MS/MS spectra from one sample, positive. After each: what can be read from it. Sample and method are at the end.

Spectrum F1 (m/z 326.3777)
    71.0846 <9.1> (C5H11+)
    85.1000 <7.2>
    139.1094 <9.4>
    186.2209 <44.7> (C12H28N+)
    187.2249 <12.8>
    195.1322 <6.2>
    205.1961 <8.0>
    238.1537 <3.9>
    255.2475 <4.1>
    326.3786 <100.0> (C22H48N+ precursor)
ID: [M]+ of C22H48N; a weak lead is Didecyl-dimethylammonium, CCCCCCCCCC[N+](C)(C)CCCCCCCCCC or something close to it. Class: Organonitrogen compounds. It comes off at 1129 s.
Chance of each structure for C22H48N [M]+: 0.43 Didecyl-dimethylammonium, CCCCCCCCCC[N+](C)(C)CCCCCCCCCC | 0.57 other

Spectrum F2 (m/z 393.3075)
    126.0523 <64.5> (C4H9NNaO2+)
    197.1998 <15.1> (C12H25N2+)
    268.2637 <49.4> (C17H34NO+)
    269.2656 <10.8>
    290.2444 <76.7> (C17H33NNaO+)
    291.2500 <11.2>
    335.3029 <93.1> (C19H40N2NaO+ (C2H2O2 lost))
    336.3058 <30.9>
    377.3514 <24.4>
    393.3090 <100.0> (C21H42N2NaO3+ precursor)
ID: [M+Na]+ of C21H42N2O3; a weak lead is Myristamidopropyl betaine, CCCCCCCCCCCCCC(=O)NCCC[N+](C)(C)CC(=O)[O-] or something close to it. It comes off at 1132 s.
Chance of each structure for C21H42N2O3 [M+Na]+: 0.70 Myristamidopropyl betaine, CCCCCCCCCCCCCC(=O)NCCC[N+](C)(C)CC(=O)[O-] | 0.30 other

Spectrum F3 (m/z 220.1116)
    85.0632 <11.4>
    92.0477 <12.0>
    116.0561 <5.9>
    135.9689 <10.5>
    143.0721 <100.0> (C10H9N+•)
    162.9357 <5.9>
    164.0824 <10.7>
    193.1019 <9.5> (C15H13+ (HCN lost))
    205.0873 <12.9> (C15H11N+•)
    220.1107 <39.1> (C16H14N+ precursor)
ID: [M+H]+ of C16H13N; a weak lead is N-Phenyl-2-naphthylamine, c1ccc(Nc2ccc3ccccc3c2)cc1 or something close to it. Class: Naphthalenes. It comes off at 1133 s.
Chance of each structure for C16H13N [M+H]+: 0.43 N-Phenyl-2-naphthylamine, c1ccc(Nc2ccc3ccccc3c2)cc1 | 0.20 N-Phenyl-1-naphthylamine, c1ccc(Nc2cccc3ccccc23)cc1 | 0.37 other

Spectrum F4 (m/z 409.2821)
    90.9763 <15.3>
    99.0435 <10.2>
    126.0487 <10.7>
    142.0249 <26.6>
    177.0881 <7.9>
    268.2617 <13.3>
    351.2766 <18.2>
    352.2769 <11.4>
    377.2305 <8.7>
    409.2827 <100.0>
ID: Mass differences fit C2H8NO4P to 268.2617. No formula scored well. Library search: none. It comes off at 1135 s.

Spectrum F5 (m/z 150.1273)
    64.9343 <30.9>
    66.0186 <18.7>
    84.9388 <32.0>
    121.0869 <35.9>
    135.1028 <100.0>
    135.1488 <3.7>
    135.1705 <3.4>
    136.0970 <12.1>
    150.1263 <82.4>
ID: Tentative composition C10H16N+. Much of the strong signal is not assigned to this ion. It comes off at 1136 s.

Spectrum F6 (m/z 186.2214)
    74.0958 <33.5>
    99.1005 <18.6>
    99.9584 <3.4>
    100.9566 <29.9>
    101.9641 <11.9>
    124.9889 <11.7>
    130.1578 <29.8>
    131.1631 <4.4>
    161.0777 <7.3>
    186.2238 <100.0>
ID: Mass differences fit C4H8 to 130.1578. Fragments with one fitting formula: 74.0958 C4H12N+. No formula scored well. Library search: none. It comes off at 1138 s.

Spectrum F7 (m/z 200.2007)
    72.0436 <13.4> (C3H6NO+)
    84.9571 <12.4>
    85.0643 <32.9> (C5H9O+)
    88.0737 <42.7>
    96.9589 <16.2>
    100.1109 <12.7>
    102.0914 <100.0> (C5H12NO+ (C7H14 lost))
    105.0690 <13.0>
    144.1368 <18.5>
    157.1782 <15.3>
ID: Ion C12H26NO+, likely [M+H]+ of C12H25NO; structure open. It comes off at 1138 s.
Chance of each structure for C12H25NO [M+H]+: 0.17 2,2,6,6-tetramethyl-1-propylpiperidin-4-ol, CCCN1C(C)(C)CC(O)CC1(C)C | 0.05 Dodecanamide, CCCCCCCCCCCC(N)=O | 0.78 other

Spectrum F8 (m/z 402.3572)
    71.0847 <6.4> (C5H11+)
    73.0292 <3.9>
    90.9771 <4.6>
    135.1161 <4.9> (C10H15+)
    283.2628 <100.0> (C18H35O2+)
    284.2664 <24.9>
    345.2052 <3.3>
    367.2468 <3.2>
    402.3561 <19.9> (C23H48NO4+ precursor)
ID: [M]+ of C23H48NO4; a weak lead is 2-hexadecanoyloxyethyl-bis(2-hydroxyethyl)-methylazanium, CCCCCCCCCCCCCCCC(=O)OCC[N+](C)(CCO)CCO or something close to it. This scan alone may not settle the call. It comes off at 1140 s.
Chance of each structure: 0.64 2-hexadecanoyloxyethyl-bis(2-hydroxyethyl)-methylazanium, CCCCCCCCCCCCCCCC(=O)OCC[N+](C)(CCO)CCO as [M]+ | 0.05 2-[2-[2-(methylamino)ethoxy]ethoxy]ethyl hexadecanoate, CCCCCCCCCCCCCCCC(=O)OCCOCCOCCNC as [M+H]+ | 0.31 other

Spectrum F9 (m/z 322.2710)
    62.9812 <13.4>
    71.0853 <17.0> (C5H11+)
    126.0513 <8.7>
    127.0370 <6.6>
    186.2211 <67.7> (C12H28N+)
    223.0721 <5.4>
    278.0962 <5.0>
    278.2813 <8.0> (C17H37NNa+ (CO2 lost))
    295.1811 <6.5>
    322.2721 <100.0> (C18H37NNaO2+ precursor)
ID: Tentative composition C18H37NNaO2+. Another ion of the same compound would help confirm this. It comes off at 1140 s.

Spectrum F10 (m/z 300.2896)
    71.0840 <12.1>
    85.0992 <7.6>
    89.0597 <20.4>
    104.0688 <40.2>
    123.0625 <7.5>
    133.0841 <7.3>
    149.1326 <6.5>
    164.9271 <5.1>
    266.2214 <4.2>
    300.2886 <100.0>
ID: Tentative composition C18H38NO2+. It comes off at 1141 s.

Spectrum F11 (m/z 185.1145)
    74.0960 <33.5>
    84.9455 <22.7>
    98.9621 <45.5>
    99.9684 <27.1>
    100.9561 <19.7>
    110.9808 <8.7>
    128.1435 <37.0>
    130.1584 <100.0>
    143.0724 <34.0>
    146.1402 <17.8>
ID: Fragments with one fitting formula: 74.0960 C4H12N+. No formula scored well. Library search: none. It comes off at 1143 s.

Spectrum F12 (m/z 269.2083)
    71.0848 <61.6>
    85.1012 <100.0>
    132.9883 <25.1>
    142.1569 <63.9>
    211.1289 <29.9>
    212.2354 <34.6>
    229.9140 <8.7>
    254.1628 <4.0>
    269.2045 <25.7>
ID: Fragments with one fitting formula: 85.1012 C6H13+, 71.0848 C5H11+. No formula scored well. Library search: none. It comes off at 1146 s.

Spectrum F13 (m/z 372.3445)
    70.0646 <11.4> (C4H8N+)
    81.9487 <10.2>
    83.0479 <11.6>
    212.2021 <8.1>
    269.2687 <14.9>
    283.2622 <100.0> (C18H35O2+ (C4H11NO lost))
    284.2674 <28.0>
    285.2668 <8.4>
    343.2247 <7.7>
    372.3487 <15.4> (C22H46NO3+ precursor)
ID: [M]+ of C22H46NO3; a weak lead is 2-hexadecanoyloxyethyl-(2-hydroxyethyl)-dimethylazanium, CCCCCCCCCCCCCCCC(=O)OCC[N+](C)(C)CCO or something close to it. This scan alone may not settle the call. It comes off at 1146 s.
Chance of each structure for C22H46NO3 [M]+: 0.59 2-hexadecanoyloxyethyl-(2-hydroxyethyl)-dimethylazanium, CCCCCCCCCCCCCCCC(=O)OCC[N+](C)(C)CCO | 0.41 other

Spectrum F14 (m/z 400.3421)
    85.0284 <8.2> (C4H5O2+)
    123.1183 <3.1>
    283.2624 <100.0> (C18H35O2+)
    284.2661 <27.4>
    305.1554 <3.7>
    321.2057 <3.6>
    335.2177 <3.9>
ID: Tentative composition C23H46NO4+. This scan alone may not settle the call. It comes off at 1146 s.

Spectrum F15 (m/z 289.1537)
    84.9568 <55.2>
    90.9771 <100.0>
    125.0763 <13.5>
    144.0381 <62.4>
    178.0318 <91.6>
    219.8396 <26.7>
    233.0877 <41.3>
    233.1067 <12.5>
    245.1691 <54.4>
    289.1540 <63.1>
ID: Tentative composition C12H27NaO4P+. This scan alone may not settle the call. Much of the strong signal is not assigned to this ion. It comes off at 1148 s.

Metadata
Species: Homo sapiens
Instrument: 6540 Q-TOF LC/MS
Study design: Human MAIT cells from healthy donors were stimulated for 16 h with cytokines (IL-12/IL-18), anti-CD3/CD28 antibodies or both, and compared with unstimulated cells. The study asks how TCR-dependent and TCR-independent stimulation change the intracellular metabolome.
This injection: material: MAIT cells (CD161+ TCR Va7.2+), intracellular extract; time: 16 h; treatment: IL-12/IL-18 cytokines
Dataset: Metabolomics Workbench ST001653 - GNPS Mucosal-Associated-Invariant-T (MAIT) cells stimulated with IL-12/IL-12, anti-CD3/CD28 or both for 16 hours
